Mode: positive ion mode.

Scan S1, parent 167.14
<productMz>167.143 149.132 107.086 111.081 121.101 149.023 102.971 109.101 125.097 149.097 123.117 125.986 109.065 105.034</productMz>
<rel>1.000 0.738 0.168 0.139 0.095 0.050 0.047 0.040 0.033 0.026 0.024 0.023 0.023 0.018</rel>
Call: Low-mass fragments fit 109.101 C8H13+, 107.086 C8H11+. No formula scored well. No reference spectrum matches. Eluted at 227 s.

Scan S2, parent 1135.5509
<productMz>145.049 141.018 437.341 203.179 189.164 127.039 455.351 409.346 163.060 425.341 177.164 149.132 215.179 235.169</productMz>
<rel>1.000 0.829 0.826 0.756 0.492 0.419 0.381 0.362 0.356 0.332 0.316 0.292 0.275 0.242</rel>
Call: Low-mass fragments fit 149.132 C11H17+, 145.049 C6H9O4+, 127.039 C6H7O3+. No formula scored well. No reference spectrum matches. Eluted at 228 s.

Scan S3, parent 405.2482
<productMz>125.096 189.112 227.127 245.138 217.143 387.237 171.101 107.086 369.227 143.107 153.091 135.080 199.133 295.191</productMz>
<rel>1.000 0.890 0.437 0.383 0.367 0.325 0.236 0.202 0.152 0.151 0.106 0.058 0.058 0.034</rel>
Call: Low-mass fragments fit 171.101 C9H15O3+, 143.107 C8H15O2+, 135.080 C9H11O+, 125.096 C8H13O+, 107.086 C8H11+. No formula scored well. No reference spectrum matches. Eluted at 228 s.

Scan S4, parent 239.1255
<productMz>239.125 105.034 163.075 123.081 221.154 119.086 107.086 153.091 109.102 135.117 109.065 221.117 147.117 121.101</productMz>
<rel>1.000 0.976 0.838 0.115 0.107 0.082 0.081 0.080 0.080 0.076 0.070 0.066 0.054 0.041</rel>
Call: Low-mass fragments fit 109.102 C8H13+. No formula scored well. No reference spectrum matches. Eluted at 230 s.

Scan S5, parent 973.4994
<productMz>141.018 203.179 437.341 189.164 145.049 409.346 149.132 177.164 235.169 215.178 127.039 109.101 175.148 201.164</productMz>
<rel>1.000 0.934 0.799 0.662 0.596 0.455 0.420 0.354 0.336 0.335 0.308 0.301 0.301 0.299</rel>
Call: Low-mass fragments fit 149.132 C11H17+, 127.039 C6H7O3+, 109.101 C8H13+. No formula scored well. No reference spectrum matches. Eluted at 230 s.

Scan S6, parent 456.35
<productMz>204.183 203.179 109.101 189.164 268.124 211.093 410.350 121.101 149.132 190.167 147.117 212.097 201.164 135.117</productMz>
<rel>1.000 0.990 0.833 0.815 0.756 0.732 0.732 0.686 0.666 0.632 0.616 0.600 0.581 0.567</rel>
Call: Low-mass fragments fit 149.132 C11H17+, 147.117 C11H15+, 135.117 C10H15+, 109.101 C8H13+. No formula scored well. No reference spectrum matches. Eluted at 230 s.

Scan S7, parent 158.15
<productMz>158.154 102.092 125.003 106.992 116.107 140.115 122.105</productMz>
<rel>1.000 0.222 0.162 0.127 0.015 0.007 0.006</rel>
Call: No formula scored well. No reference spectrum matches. Eluted at 231 s.

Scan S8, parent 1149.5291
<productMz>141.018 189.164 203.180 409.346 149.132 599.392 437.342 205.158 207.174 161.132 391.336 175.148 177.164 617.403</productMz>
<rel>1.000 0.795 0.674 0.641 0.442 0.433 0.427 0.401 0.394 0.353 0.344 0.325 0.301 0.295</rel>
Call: Low-mass fragments fit 161.132 C12H17+, 149.132 C11H17+. No formula scored well. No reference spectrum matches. Eluted at 232 s.

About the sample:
Listed for the study as a whole: Homo sapiens, Felis catus
Acquired on: qExactive
Study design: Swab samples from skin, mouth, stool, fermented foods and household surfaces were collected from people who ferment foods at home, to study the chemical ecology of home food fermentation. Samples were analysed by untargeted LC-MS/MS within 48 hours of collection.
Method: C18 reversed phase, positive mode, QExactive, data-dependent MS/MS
Extract: 70% methanol swab extract
Data set: Fermentation Festival Samples GNPS
Tags: Fermentation
Accession: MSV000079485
